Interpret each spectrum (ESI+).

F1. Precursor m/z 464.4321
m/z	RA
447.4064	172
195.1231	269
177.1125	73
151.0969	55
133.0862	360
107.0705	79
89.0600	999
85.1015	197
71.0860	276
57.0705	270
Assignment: [M+NH4]+ of C26H54O5; a weak lead is 2-[2-[2-(2-octadecoxyethoxy)ethoxy]ethoxy]ethanol, CCCCCCCCCCCCCCCCCCOCCOCCOCCOCCO or something close to it. Class: Organooxygen compounds. RT 6.2 min.
Peak formulas, by exact mass: 447.4064: C26H55O5+ loss of NH3; 195.1231: C8H19O5+; 151.0969: C6H15O4+; 107.0705: C4H11O3+; 85.1015: C6H13+; 71.0860: C5H11+; 57.0705: C4H9+
Candidates for C26H54O5 [M+NH4]+, with the chance of each: 2-[2-[2-(2-octadecoxyethoxy)ethoxy]ethoxy]ethanol, CCCCCCCCCCCCCCCCCCOCCOCCOCCOCCO, p=0.42; other, p=0.58

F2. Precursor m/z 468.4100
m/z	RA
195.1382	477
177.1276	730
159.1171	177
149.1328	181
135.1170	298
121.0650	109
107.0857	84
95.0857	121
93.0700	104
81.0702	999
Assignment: Small ions: 159.1171 C12H15+, 149.1328 C11H17+, 135.1170 C10H15+, 107.0857 C8H11+, 95.0857 C7H11+, 93.0700 C7H9+, 81.0702 C6H9+. RT 6.3 min.

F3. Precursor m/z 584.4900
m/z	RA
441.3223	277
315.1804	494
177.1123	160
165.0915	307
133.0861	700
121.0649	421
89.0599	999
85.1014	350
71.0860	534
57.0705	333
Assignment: Small ions: 89.0599 C4H9O2+, 85.1014 C6H13+, 71.0860 C5H11+, 57.0705 C4H9+. Possible markers: 89.0599 (polyethylene glycol unit). RT 6.3 min.

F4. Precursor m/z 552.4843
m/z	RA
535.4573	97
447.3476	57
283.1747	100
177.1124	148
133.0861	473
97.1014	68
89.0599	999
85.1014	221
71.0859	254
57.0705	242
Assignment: [M+NH4]+ of C30H62O7; a weak lead is CCCCCCCCCCCCCCCCCCOCCOCCOCCOCCOCCOCCO or something close to it. RT 6.3 min.
Peak formulas, by exact mass: 535.4573: C30H63O7+ loss of NH3; 283.1747: C12H27O7+; 97.1014: C7H13+; 85.1014: C6H13+; 71.0859: C5H11+; 57.0705: C4H9+
Candidates for C30H62O7 [M+NH4]+, with the chance of each: CCCCCCCCCCCCCCCCCCOCCOCCOCCOCCOCCOCCO, p=0.66; other, p=0.34

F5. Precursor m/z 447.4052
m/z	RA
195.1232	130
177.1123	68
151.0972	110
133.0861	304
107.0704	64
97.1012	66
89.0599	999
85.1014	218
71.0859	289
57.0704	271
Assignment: [M+H]+ of C26H54O5; a weak lead is 2-[2-[2-(2-octadecoxyethoxy)ethoxy]ethoxy]ethanol, CCCCCCCCCCCCCCCCCCOCCOCCOCCOCCO or something close to it. Class: Organooxygen compounds. RT 6.3 min.
Peak formulas, by exact mass: 195.1232: C8H19O5+; 151.0972: C6H15O4+; 107.0704: C4H11O3+; 97.1012: C7H13+; 85.1014: C6H13+; 71.0859: C5H11+; 57.0704: C4H9+
Candidates for C26H54O5 [M+H]+, with the chance of each: 2-[2-[2-(2-octadecoxyethoxy)ethoxy]ethoxy]ethanol, CCCCCCCCCCCCCCCCCCOCCOCCOCCOCCO, p=0.53; other, p=0.47

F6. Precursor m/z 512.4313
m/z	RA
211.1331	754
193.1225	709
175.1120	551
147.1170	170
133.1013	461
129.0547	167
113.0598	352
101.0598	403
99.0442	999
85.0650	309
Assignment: C30H58NO5+; most likely C30H54O5 as [M+NH4]+. No structure assigned. RT 6.3 min.
Peak formulas, by exact mass: 211.1331: C12H19O3+; 193.1225: C12H17O2+; 175.1120: C12H15O+; 147.1170: C11H15+; 133.1013: C10H13+; 129.0547: C6H9O3+; 113.0598: C6H9O2+; 101.0598: C5H9O2+; 99.0442: C5H7O2+; 85.0650: C5H9O+

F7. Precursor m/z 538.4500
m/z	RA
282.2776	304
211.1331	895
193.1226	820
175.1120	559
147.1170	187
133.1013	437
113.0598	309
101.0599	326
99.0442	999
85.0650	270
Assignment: Best ion formula, uncertain: C32H60NO5+. RT 6.3 min.
Peak formulas, by exact mass: 211.1331: C12H19O3+; 193.1226: C12H17O2+; 175.1120: C12H15O+; 147.1170: C11H15+; 133.1013: C10H13+; 113.0598: C6H9O2+; 101.0599: C5H9O2+; 99.0442: C5H7O2+; 85.0650: C5H9O+

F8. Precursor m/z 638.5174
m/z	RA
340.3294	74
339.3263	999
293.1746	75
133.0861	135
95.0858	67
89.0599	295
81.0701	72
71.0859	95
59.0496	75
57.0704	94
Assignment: C34H72NO9+; most likely C34H68O9 as [M+NH4]+. No structure assigned. This scan alone may not settle the call. RT 6.3 min.
Peak formulas, by exact mass: 339.3263: C22H43O2+; 293.1746: C17H25O4+; 95.0858: C7H11+; 81.0701: C6H9+; 71.0859: C5H11+; 59.0496: C3H7O+; 57.0704: C4H9+
Candidates for C34H68O9 [M+NH4]+, with the chance of each: CCCCCCCCCCOCCOCCOCCOCCOCCOCCOCCOC(=O)CCCCCCCCC, p=0.31; other, p=0.69

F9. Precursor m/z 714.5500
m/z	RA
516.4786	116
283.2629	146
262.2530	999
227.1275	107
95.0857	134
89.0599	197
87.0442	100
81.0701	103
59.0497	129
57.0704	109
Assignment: Tentatively the lipid HexCer 34:2;O3 (C40H75NO9, [M+H]+). RT 6.3 min.
Peak formulas, by exact mass: 516.4786: C34H62NO2+ loss of C6H14O7; 283.2629: C18H35O2+; 262.2530: C18H32N+; 227.1275: C12H19O4+; 95.0857: C7H11+; 87.0442: C4H7O2+; 81.0701: C6H9+; 59.0497: C3H7O+; 57.0704: C4H9+

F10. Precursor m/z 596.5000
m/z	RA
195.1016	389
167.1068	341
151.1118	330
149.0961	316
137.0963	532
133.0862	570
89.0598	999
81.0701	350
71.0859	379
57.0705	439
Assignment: Small ions: 133.0862 C6H13O3+, 89.0598 C4H9O2+, 81.0701 C6H9+, 71.0859 C5H11+, 57.0705 C4H9+. Possible markers: 133.0862 (polyethylene glycol unit), 89.0598 (polyethylene glycol unit). RT 6.3 min.

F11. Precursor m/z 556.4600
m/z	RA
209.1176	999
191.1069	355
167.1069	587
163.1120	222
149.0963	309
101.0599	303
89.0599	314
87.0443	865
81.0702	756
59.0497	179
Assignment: C32H62NO6+; most likely C32H58O6 as [M+NH4]+. No structure assigned. RT 6.3 min.
Peak formulas, by exact mass: 209.1176: C12H17O3+; 191.1069: C12H15O2+; 167.1069: C10H15O2+; 163.1120: C11H15O+; 149.0963: C10H13O+; 101.0599: C5H9O2+; 87.0443: C4H7O2+; 81.0702: C6H9+; 59.0497: C3H7O+

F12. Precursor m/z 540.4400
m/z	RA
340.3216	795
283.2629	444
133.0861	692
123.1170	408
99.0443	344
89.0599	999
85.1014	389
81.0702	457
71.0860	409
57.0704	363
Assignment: Small ions: 123.1170 C9H15+, 99.0443 C5H7O2+, 89.0599 C4H9O2+, 85.1014 C6H13+, 81.0702 C6H9+, 71.0860 C5H11+, 57.0704 C4H9+. Possible markers: 89.0599 (polyethylene glycol unit). RT 6.3 min.

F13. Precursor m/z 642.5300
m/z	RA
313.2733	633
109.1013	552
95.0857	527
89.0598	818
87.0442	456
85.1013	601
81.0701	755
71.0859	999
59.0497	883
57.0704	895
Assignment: Best ion formula, uncertain: C37H72NO7+. RT 6.3 min.
Peak formulas, by exact mass: 313.2733: C19H37O3+; 109.1013: C8H13+; 95.0857: C7H11+; 87.0442: C4H7O2+; 85.1013: C6H13+; 81.0701: C6H9+; 71.0859: C5H11+; 59.0497: C3H7O+; 57.0704: C4H9+

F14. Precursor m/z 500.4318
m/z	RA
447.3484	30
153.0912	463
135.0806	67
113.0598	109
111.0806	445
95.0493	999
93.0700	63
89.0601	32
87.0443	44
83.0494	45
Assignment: Candidate ion formulas, none certain: C29H58NO5+, score 0.84. Under C29H58NO5+: main product ions: 153.0912 C9H13O2+, 135.0806 C9H11O+, 113.0598 C6H9O2+, 111.0806 C7H11O+, 95.0493 C6H7O+, 93.0700 C7H9+, 87.0443 C4H7O2+, 83.0494 C5H7O+. RT 6.3 min.

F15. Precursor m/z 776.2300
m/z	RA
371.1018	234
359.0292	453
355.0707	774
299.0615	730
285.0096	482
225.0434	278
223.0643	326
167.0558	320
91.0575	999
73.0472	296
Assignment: Reads as siloxane background ion. RT 6.4 min.

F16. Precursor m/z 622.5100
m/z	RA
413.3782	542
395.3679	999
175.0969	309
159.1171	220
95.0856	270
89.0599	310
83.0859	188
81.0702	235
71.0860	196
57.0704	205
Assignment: Small ions: 159.1171 C12H15+, 95.0856 C7H11+, 89.0599 C4H9O2+, 83.0859 C6H11+, 81.0702 C6H9+, 71.0860 C5H11+, 57.0704 C4H9+. Possible markers: 89.0599 (polyethylene glycol unit). RT 6.4 min.

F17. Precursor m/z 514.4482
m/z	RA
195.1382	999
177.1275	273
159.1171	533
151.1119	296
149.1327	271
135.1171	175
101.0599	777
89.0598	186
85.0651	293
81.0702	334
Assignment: Candidate ion formulas, none certain: C30H60NO5+, score 0.77. Under C30H60NO5+: fragments: 195.1382 C12H19O2+, 177.1275 C12H17O+, 159.1171 C12H15+, 151.1119 C10H15O+, 149.1327 C11H17+, 135.1171 C10H15+, 101.0599 C5H9O2+, 85.0651 C5H9O+, 81.0702 C6H9+. RT 6.4 min.

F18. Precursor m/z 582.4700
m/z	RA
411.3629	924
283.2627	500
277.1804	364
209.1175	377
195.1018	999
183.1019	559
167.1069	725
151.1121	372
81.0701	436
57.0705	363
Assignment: Small ions: 151.1121 C10H15O+, 81.0701 C6H9+, 57.0705 C4H9+. RT 6.4 min.

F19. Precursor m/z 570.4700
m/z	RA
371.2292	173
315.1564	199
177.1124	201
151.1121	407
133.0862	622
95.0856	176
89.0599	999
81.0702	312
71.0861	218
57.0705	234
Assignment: Small ions: 151.1121 C10H15O+, 133.0862 C6H13O3+, 95.0856 C7H11+, 89.0599 C4H9O2+, 81.0702 C6H9+, 71.0861 C5H11+, 57.0705 C4H9+. Possible markers: 133.0862 (polyethylene glycol unit), 89.0599 (polyethylene glycol unit). RT 6.4 min.

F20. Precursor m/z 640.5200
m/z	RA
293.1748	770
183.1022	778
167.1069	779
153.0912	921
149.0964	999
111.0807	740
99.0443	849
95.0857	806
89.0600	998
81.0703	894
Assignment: Small ions: 149.0964 C10H13O+, 111.0807 C7H11O+, 99.0443 C5H7O2+, 95.0857 C7H11+, 89.0600 C4H9O2+, 81.0703 C6H9+. Possible markers: 89.0600 (polyethylene glycol unit). RT 6.4 min.

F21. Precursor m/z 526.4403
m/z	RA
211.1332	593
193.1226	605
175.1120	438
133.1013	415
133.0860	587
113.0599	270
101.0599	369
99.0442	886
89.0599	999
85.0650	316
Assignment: Small ions: 133.1013 C10H13+, 113.0599 C6H9O2+, 101.0599 C5H9O2+, 89.0599 C4H9O2+, 85.0650 C5H9O+. Possible markers: 89.0599 (polyethylene glycol unit). RT 6.4 min.

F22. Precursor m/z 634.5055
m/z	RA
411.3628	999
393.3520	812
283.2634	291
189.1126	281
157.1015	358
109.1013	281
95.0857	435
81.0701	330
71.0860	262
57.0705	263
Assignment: Small ions: 157.1015 C12H13+, 109.1013 C8H13+, 95.0857 C7H11+, 81.0701 C6H9+, 71.0860 C5H11+, 57.0705 C4H9+. RT 6.4 min.

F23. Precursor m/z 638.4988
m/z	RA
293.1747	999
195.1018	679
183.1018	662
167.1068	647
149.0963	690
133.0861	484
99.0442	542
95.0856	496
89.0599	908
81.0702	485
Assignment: Best ion formula, uncertain: C37H68NO7+. RT 6.4 min.
Peak formulas, by exact mass: 293.1747: C17H25O4+; 195.1018: C11H15O3+; 183.1018: C10H15O3+; 167.1068: C10H15O2+; 149.0963: C10H13O+; 99.0442: C5H7O2+; 95.0856: C7H11+; 81.0702: C6H9+

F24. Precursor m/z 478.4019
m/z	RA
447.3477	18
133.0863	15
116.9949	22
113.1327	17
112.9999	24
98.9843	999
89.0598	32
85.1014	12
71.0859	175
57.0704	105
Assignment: Small ions: 71.0859 C5H11+, 57.0704 C4H9+. Candidate ion formulas, none certain: C26H57NO4P+, score 0.32. RT 6.4 min.

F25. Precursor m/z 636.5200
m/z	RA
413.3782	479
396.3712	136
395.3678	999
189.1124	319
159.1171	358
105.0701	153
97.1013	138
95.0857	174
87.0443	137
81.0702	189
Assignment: Best ion formula, uncertain: C38H70NO6+. RT 6.5 min.
Peak formulas, by exact mass: 413.3782: C29H49O+; 189.1124: C9H17O4+; 159.1171: C12H15+; 105.0701: C8H9+; 97.1013: C7H13+; 95.0857: C7H11+; 87.0443: C4H7O2+; 81.0702: C6H9+

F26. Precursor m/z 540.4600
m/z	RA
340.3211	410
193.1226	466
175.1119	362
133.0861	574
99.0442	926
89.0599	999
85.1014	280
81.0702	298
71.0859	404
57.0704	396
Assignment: Small ions: 89.0599 C4H9O2+, 85.1014 C6H13+, 81.0702 C6H9+, 71.0859 C5H11+, 57.0704 C4H9+. Possible markers: 89.0599 (polyethylene glycol unit). RT 6.5 min.

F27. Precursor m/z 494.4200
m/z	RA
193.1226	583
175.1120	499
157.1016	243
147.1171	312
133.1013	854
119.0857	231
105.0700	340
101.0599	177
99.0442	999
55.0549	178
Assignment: C30H56NO4+; most likely C30H52O4 as [M+NH4]+. No structure assigned. RT 6.5 min.
Peak formulas, by exact mass: 193.1226: C12H17O2+; 175.1120: C12H15O+; 157.1016: C12H13+; 147.1171: C11H15+; 133.1013: C10H13+; 119.0857: C9H11+; 105.0700: C8H9+; 101.0599: C5H9O2+; 99.0442: C5H7O2+; 55.0549: C4H7+

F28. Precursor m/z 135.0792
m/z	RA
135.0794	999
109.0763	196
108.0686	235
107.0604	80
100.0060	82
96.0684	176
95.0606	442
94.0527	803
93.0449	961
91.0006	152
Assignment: Losses from the precursor: HCN to 108.0686. Small ions: 107.0604 C6H7N2+, 95.0606 C5H7N2+, 93.0449 C5H5N2+. RT 6.5 min.

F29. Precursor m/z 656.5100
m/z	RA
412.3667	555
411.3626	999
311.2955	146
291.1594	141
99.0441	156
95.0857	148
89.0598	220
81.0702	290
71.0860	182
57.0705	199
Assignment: Ion formula C37H70NO8+; adduct and structure open. Class: Fatty Acyls. This scan alone may not settle the call. RT 6.5 min.
Peak formulas, by exact mass: 311.2955: C20H39O2+; 291.1594: C17H23O4+; 99.0441: C5H7O2+; 95.0857: C7H11+; 81.0702: C6H9+; 71.0860: C5H11+; 57.0705: C4H9+

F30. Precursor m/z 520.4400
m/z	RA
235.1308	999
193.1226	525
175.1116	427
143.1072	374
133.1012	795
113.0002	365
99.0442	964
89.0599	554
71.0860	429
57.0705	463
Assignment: Small ions: 143.1072 C8H15O2+, 133.1012 C10H13+, 89.0599 C4H9O2+, 71.0860 C5H11+, 57.0705 C4H9+. Possible markers: 89.0599 (polyethylene glycol unit). RT 6.5 min.

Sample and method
Organism: Homo sapiens
Instrument: Q Exactive
Study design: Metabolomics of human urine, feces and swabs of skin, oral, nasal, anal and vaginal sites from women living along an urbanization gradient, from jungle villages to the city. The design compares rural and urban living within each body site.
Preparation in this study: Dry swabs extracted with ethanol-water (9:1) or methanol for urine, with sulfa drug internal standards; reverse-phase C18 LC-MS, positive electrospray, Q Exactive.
Sample: clinical group: healthy; extract: ethanol-water (9:1); method: C18 positive ESI, Q Exactive; material: vagina
Title: Amerindians UrbanizationGradient
